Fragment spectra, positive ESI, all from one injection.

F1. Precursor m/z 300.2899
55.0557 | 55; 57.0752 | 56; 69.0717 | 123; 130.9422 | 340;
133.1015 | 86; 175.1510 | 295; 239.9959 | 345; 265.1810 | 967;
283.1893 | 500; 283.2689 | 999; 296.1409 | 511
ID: Tentative composition C18H38NO2+. Much of the strong signal is not assigned to this ion. Eluted at 2.5 min.

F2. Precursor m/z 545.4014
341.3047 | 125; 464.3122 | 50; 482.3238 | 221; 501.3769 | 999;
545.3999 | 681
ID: Tentatively CCCCCCCCCCCCCCOCCOCCOCCOCCOCCOCCOCCO or a related isomer (C28H58O8, [M+Na]+). Another ion of the same compound would help confirm this. Eluted at 2.4 min.
Annotated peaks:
- 545.3999 C28H58NaO8+ precursor
- 341.3047 C21H41O3+

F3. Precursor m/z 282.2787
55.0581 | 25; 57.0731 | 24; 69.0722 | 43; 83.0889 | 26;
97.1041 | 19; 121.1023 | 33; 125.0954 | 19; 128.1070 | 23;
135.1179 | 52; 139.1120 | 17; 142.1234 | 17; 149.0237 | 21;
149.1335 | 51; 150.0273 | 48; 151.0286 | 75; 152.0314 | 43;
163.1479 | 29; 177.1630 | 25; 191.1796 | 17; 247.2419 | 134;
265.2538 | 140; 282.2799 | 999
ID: Tentative composition C18H36NO+. Eluted at 2.7 min.
Annotated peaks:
- 282.2799 C18H36NO+ precursor
- 265.2538 C18H33O+ (loss of NH3)
- 247.2419 C18H31+ (loss of H2O + NH3)
- 149.1335 C11H17+
- 142.1234 C8H16NO+
- 139.1120 C9H15O+
- 135.1179 C10H15+
- 128.1070 C7H14NO+
- 125.0954 C8H13O+
- 121.1023 C9H13+

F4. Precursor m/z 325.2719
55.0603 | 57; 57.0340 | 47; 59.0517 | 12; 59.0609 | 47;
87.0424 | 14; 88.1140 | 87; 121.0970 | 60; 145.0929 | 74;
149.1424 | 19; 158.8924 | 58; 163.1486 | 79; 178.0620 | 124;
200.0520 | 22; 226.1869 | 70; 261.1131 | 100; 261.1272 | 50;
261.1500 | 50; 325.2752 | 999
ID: Fragments with one fitting formula: 121.0970 C4H13N2O2+, 59.0609 C2H7N2+, 57.0340 C3H5O+. Formula: undetermined. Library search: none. Eluted at 2.8 min.

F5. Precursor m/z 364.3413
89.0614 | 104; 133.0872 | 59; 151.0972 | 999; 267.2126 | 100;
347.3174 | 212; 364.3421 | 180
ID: [M+NH4]+ of C20H42O4; probably 2-[2-(2-tetradecoxyethoxy)ethoxy]ethanol, CCCCCCCCCCCCCCOCCOCCOCCO or a near isomer. Class: Organooxygen compounds. Eluted at 2.6 min.
Possible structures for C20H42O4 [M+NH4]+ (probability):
- 2-[2-(2-tetradecoxyethoxy)ethoxy]ethanol, CCCCCCCCCCCCCCOCCOCCOCCO, p=0.71
- other, p=0.29
Annotated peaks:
- 364.3421 C20H46NO4+ precursor
- 347.3174 C20H43O4+ (loss of NH3)
- 151.0972 C6H15O4+

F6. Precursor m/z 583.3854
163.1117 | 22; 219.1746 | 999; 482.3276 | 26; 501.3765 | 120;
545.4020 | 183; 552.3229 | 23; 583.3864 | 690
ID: Candidate ion formulas, none certain: C32H55O9+ 0.19. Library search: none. Eluted at 2.4 min.

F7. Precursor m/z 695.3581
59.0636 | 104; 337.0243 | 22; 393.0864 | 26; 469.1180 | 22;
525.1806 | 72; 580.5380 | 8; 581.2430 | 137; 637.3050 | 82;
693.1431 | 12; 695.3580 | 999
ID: Tentative composition C35H57N2O8P2+. Another ion of the same compound would help confirm this. Eluted at 2.6 min.
Annotated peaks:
- 695.3580 C35H57N2O8P2+ precursor
- 637.3050 C33H51O8P2+ (loss of C2H6N2)
- 581.2430 C29H43O8P2+
- 525.1806 C25H35O8P2+
- 469.1180 C21H27O8P2+

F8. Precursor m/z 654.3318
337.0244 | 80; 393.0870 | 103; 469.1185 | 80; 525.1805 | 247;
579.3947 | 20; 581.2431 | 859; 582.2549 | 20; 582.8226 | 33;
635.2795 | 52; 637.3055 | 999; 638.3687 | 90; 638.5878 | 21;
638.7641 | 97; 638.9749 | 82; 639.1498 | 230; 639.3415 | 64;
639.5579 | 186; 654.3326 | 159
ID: [M+NH4]+ of C33H50O8P2; best candidate, uncertain: CC(C)(C)c1ccc(OP2(=O)OCC3(CO2)COP(=O)(Oc2ccc(C(C)(C)C)cc2C(C)(C)C)OC3)c(C(C)(C)C)c1. Eluted at 2.6 min.
Possible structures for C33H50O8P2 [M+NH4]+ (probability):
- CC(C)(C)c1ccc(OP2(=O)OCC3(CO2)COP(=O)(Oc2ccc(C(C)(C)C)cc2C(C)(C)C)OC3)c(C(C)(C)C)c1, p=0.51
- other, p=0.49
Annotated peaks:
- 654.3326 C33H54NO8P2+ precursor
- 637.3055 C33H51O8P2+ (loss of NH3)
- 581.2431 C29H43O8P2+ (loss of C4H11N)
- 525.1805 C25H35O8P2+
- 469.1185 C21H27O8P2+
- 393.0870 C15H23O8P2+

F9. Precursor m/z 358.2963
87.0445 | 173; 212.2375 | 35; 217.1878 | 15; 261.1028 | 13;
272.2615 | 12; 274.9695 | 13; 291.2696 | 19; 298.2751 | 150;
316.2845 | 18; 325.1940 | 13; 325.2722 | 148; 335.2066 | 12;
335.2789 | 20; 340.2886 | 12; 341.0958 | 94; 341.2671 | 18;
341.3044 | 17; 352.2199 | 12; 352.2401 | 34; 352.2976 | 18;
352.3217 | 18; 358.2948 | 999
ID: Mass differences fit C2H4O2 to 298.2751, C6H10O4 to 212.2375. Candidate ion formulas, none certain: C20H40NO4+ 0.93. Assuming C20H40NO4+: assigned ions: 341.2671 C20H37O4+, 316.2845 C18H38NO3+, 298.2751 C18H36NO2+, 212.2375 C14H30N+, 87.0445 C4H7O2+. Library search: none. Eluted at 2.8 min.

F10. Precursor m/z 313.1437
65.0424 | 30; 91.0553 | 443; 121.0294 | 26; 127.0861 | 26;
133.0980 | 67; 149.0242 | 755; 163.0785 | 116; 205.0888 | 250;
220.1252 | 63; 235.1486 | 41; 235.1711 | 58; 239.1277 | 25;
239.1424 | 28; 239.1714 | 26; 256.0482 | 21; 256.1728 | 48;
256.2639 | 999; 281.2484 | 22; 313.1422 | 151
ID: Composition C19H21O4+; not identified further. Much of the strong signal is not assigned to this ion. Eluted at 2.4 min.

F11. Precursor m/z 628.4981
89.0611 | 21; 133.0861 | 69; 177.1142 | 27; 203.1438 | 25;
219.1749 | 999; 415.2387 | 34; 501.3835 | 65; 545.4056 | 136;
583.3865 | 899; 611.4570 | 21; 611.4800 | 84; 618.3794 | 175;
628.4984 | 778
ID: Tentative composition C32H70NO10+. A better scan would help confirm this. Eluted at 2.4 min.

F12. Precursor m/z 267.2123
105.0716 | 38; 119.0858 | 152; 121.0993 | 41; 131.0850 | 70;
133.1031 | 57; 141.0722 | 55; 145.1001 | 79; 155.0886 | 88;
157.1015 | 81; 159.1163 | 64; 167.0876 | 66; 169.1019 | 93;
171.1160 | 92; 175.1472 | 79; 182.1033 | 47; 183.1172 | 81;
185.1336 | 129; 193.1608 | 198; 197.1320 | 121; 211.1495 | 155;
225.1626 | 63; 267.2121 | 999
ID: Composition C20H27+; not identified further. Eluted at 2.6 min.
Annotated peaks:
- 267.2121 C20H27+ precursor
- 211.1495 C16H19+ (loss of C4H8)
- 197.1320 C15H17+ (loss of C5H10)
- 185.1336 C14H17+ (loss of C6H10)
- 183.1172 C14H15+ (loss of C6H12)
- 171.1160 C13H15+ (loss of C7H12)
- 169.1019 C13H13+ (loss of C7H14)
- 159.1163 C12H15+
- 157.1015 C12H13+
- 131.0850 C10H11+
- 119.0858 C9H11+

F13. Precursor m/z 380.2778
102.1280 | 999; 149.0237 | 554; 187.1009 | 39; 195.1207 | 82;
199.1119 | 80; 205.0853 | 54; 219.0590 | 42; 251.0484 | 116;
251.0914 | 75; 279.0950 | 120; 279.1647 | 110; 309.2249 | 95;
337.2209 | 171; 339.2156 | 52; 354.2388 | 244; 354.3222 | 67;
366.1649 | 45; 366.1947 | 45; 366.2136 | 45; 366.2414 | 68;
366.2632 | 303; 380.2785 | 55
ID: Tentative composition C22H38NO4+. Class: Benzene and substituted derivatives. Eluted at 2.4 min.
Annotated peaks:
- 380.2785 C22H38NO4+ precursor
- 366.2632 C21H36NO4+ (loss of CH2)
- 205.0853 C12H13O3+
- 199.1119 C14H15O+
- 149.0237 C8H5O3+

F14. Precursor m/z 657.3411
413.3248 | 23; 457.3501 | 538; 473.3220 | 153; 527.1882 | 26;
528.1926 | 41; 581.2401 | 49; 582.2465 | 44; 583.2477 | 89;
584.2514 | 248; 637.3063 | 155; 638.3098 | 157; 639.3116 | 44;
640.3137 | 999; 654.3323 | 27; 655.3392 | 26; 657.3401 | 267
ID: Mass differences fit NH3 to 640.3137. Candidate ion formulas, none certain: C32H53N2O10S+ 0.13; C39H44F3N4O2+ 0.11. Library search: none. Eluted at 2.5 min.

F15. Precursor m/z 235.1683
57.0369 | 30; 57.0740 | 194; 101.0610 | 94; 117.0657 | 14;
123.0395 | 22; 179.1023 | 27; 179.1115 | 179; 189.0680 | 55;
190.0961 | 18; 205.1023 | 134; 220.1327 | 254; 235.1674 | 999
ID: Fragments with one fitting formula: 101.0610 C5H9O2+. Formula: undetermined. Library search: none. Eluted at 2.4 min.

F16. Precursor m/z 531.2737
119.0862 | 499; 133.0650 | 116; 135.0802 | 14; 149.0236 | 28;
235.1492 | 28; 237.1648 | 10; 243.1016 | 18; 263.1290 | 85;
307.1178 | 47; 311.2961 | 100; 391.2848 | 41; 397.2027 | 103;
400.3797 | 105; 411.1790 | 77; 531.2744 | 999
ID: Fragments with one fitting formula: 119.0862 C9H11+. Candidate ion formulas, none certain: C26H44O9P+ 0.12; C25H43N2O8S+ 0.09. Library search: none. Eluted at 2.5 min.

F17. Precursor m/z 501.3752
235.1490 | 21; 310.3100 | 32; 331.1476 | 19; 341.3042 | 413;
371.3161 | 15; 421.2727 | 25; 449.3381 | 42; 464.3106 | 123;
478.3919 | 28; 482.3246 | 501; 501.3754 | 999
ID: Composition C26H54NaO7+; not identified further. Another ion of the same compound would help confirm this. Eluted at 2.4 min.

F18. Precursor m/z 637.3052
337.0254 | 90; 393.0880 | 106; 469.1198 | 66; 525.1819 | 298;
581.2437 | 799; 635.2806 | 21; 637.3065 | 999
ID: Tentative composition C33H51O8P2+. Another ion of the same compound would help confirm this. Eluted at 2.6 min.
Annotated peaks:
- 637.3065 C33H51O8P2+ precursor
- 581.2437 C29H43O8P2+ (loss of C4H8)
- 525.1819 C25H35O8P2+
- 469.1198 C21H27O8P2+
- 393.0880 C15H23O8P2+

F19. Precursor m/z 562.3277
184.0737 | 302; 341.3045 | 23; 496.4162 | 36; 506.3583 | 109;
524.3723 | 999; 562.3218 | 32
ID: Composition C26H54KNO7P+; not identified further. Another ion of the same compound would help confirm this. Much of the strong signal is not assigned to this ion. Eluted at 2.4 min.

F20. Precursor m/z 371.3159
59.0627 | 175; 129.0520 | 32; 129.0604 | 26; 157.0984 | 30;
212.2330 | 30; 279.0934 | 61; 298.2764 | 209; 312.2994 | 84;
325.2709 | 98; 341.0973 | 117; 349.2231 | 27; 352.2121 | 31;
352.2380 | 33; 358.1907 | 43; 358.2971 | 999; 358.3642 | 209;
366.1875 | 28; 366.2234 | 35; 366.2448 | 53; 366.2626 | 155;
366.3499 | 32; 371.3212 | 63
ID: Tentative composition C22H43O4+. This spectrum alone may not be enough to confirm it. Much of the strong signal is not assigned to this ion. Eluted at 2.8 min.

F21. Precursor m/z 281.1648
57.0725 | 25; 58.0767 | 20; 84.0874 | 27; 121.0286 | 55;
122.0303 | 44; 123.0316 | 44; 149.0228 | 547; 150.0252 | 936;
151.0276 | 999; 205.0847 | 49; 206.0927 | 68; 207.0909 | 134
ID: Tentative composition C16H23O4+. The selected precursor is its M+2 isotope peak. Eluted at 2.4 min.

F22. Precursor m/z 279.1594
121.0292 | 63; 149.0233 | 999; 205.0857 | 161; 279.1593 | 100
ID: Tentatively Dibutyl phthalate, CCCCOC(=O)c1ccccc1C(=O)OCCCC or a related isomer (C16H22O4, [M+H]+). Class: Benzene and substituted derivatives. Eluted at 2.4 min.
Possible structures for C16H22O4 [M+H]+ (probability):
- Dibutyl phthalate, CCCCOC(=O)c1ccccc1C(=O)OCCCC, p=0.39
- Octyl hydrogen phthalate, CCCCCCCCOC(=O)c1ccccc1C(=O)O, p=0.09
- Butyl isobutyl phthalate, CCCCOC(=O)c1ccccc1C(=O)OCC(C)C, p=0.09
- Diisobutyl phthalate, CC(C)COC(=O)c1ccccc1C(=O)OCC(C)C, p=0.05
- other, p=0.38
Annotated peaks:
- 279.1593 C16H23O4+ precursor
- 205.0857 C12H13O3+ (loss of C4H10O)
- 149.0233 C8H5O3+
- 121.0292 C7H5O2+

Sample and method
Sample origin: Mus musculus
Sample metadata: method: QTOF positive mode; genotype: ABCA1/ABCG1 double knockout, macrophage specific (LysM Cre); material: retinal tissue; time: 1 year old; sex: female
Study: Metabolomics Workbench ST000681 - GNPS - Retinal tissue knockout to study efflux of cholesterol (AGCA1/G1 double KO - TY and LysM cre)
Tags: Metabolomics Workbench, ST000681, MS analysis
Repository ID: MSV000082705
